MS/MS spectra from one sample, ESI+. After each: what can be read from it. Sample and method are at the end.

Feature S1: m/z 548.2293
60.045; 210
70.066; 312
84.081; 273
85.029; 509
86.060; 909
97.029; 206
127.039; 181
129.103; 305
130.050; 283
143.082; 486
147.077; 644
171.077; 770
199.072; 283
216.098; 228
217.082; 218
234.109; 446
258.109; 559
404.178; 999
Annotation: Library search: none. No confident formula. Fragments with one fitting formula: 171.077 C7H11N2O3+, 147.077 C5H11N2O3+, 143.082 C6H11N2O2+, 130.050 C5H8NO3+, 129.103 C6H13N2O+, 127.039 C6H7O3+, 97.029 C5H5O2+, 86.060 C4H8NO+, 85.029 C4H5O2+, 84.081 C5H10N+, 70.066 C4H8N+, 60.045 C2H6NO+. Observed at 1.1 min.

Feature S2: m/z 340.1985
70.066; 127 C4H8N+
72.081; 37
84.045; 27
84.081; 76 C5H10N+
86.097; 987 C5H12N+
110.071; 273 C5H8N3+
116.071; 27
120.081; 47 C8H10N+
129.102; 41 C6H13N2O+
132.102; 999 C6H14NO2+
136.076; 47 C8H10NO+
156.077; 42 C6H10N3O2+
166.061; 95 C7H8N3O2+
209.104; 74 C9H13N4O2+
227.114; 116 C9H15N4O3+
234.124; 57 C12H16N3O2+
251.151; 100 C12H19N4O2+ (loss of C3H7NO2)
340.199; 55 C15H26N5O4+ precursor
Annotation: Best ion formula, uncertain: C15H26N5O4+. This ion alone may not settle the call. Confidence 0.65. Observed at 1.4 min.

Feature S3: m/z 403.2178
70.066; 527 C4H8N+
72.081; 999 C4H10N+
86.097; 657 C5H12N+
110.072; 68 C5H8N3+
129.102; 204 C6H13N2O+
143.118; 81 C7H15N2O+
148.061; 129 C5H10NO4+
157.097; 170 C7H13N2O2+
167.082; 75 C8H11N2O2+
171.113; 64 C8H15N2O2+
171.149; 188 C9H19N2O+
185.093; 123 C8H13N2O3+
185.165; 129 C10H21N2O+
187.108; 86 C8H15N2O3+
199.144; 124 C10H19N2O2+
201.124; 77 C9H17N2O3+
205.119; 120 C8H17N2O4+
247.129; 119 C10H19N2O5+
Annotation: Best ion formula, uncertain: C17H31N4O7+. Confidence 0.53. Observed at 1.7 min.

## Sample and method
Organism or sample type: Bacteroides thetaiotaomicron
Acquired on: Q Exactive
Strain: VPI-5482
Medium: PSB
Extract: C18 SPE, methanol-water (1:1)
Time: 72 h
Treatment: Lettuce extract
Method: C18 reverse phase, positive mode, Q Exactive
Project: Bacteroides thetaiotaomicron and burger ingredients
